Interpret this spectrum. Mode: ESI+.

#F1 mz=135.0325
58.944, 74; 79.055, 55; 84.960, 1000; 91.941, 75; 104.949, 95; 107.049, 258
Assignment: No confident formula. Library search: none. Observed at 1123 s. Collision energy 30.

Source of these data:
Organism or sample type: Homo sapiens
Acquired on: Agilent 6545 QTOF
Strain: MDA-MB-231
Material: breast cancer cells
Extract: 80% methanol
Genotype: KDM2B knockdown (shKDM2B)
Sample: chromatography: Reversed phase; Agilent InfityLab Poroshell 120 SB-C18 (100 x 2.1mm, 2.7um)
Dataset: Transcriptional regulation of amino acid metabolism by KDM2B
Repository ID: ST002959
